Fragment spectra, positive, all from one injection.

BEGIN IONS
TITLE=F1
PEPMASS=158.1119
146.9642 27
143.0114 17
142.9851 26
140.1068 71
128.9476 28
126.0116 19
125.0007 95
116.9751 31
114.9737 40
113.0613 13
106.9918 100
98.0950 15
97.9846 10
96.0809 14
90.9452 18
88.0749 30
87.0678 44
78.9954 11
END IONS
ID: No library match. Formula: undetermined. It comes off at 82 s.

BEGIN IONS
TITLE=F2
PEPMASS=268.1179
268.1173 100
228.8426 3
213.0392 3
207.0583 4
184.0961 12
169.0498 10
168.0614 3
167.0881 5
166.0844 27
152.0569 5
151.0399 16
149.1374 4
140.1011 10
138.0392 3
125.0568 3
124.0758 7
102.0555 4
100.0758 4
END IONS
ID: Ion C13H18NO5+, likely [M+H]+ of C13H17NO5; structure open. It comes off at 180 s.

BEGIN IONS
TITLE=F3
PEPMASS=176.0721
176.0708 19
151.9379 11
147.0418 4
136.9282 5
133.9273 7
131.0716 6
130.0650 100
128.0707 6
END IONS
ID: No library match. Formula: undetermined. Fragments with one fitting formula: 130.0650 C9H8N+. It comes off at 185 s.

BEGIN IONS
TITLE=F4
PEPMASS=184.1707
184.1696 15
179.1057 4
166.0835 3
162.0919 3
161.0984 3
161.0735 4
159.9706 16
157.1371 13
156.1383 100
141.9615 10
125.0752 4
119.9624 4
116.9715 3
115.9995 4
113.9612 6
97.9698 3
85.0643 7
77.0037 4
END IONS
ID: Ion C11H22NO+, likely [M+H]+ of C11H21NO; structure open. This scan alone may not settle the call. It comes off at 197 s.
Chance of each structure for C11H21NO [M+H]+: N-cyclopropyloctanamide, CCCCCCCC(=O)NC1CC1, p=0.11 | something else, p=0.89
Fragment ions: 184.1696 C11H22NO+ (precursor) | 156.1383 C9H18NO+ loss of C2H4 | 85.0643 C5H9O+ loss of C6H13N

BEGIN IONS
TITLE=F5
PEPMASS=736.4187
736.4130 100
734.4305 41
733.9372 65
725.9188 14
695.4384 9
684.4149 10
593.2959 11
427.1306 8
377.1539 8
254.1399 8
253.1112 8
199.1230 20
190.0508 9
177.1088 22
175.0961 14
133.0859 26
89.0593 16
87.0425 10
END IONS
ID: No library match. Formula: undetermined. Fragments with one fitting formula: 133.0859 C6H13O3+, 89.0593 C4H9O2+. It comes off at 225 s.

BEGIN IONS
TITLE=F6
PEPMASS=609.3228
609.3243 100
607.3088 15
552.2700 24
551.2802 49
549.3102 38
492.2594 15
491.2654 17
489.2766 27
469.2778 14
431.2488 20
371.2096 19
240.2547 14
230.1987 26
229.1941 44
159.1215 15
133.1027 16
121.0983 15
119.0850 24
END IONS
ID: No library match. Formula: undetermined. Fragments with one fitting formula: 119.0850 C9H11+. It comes off at 354 s.

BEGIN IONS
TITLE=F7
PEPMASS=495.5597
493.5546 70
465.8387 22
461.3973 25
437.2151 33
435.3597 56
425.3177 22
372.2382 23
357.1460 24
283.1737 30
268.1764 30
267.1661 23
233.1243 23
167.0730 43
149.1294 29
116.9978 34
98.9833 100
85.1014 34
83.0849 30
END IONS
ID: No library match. Formula: undetermined. Fragments with one fitting formula: 85.1014 C6H13+, 83.0849 C6H11+. It comes off at 503 s.

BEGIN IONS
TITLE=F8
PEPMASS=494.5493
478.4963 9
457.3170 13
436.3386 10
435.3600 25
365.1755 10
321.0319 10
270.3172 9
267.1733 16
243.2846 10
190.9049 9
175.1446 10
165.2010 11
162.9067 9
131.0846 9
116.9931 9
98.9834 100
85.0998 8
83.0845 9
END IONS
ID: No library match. Formula: undetermined. Fragments with one fitting formula: 131.0846 C10H11+, 83.0845 C6H11+. It comes off at 560 s.

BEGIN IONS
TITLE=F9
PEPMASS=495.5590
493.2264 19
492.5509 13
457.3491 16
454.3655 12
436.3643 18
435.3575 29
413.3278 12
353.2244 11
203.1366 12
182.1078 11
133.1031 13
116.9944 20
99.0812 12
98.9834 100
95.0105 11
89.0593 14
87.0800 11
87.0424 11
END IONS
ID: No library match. Formula: undetermined. Fragments with one fitting formula: 99.0812 C6H11O+, 89.0593 C4H9O2+. It comes off at 567 s.

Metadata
Organism: Homo sapiens
Instrument: maXis
Study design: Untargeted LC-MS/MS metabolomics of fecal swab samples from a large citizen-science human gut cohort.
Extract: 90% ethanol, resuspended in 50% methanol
Material: feces
Project: AmericanGut3K dataset
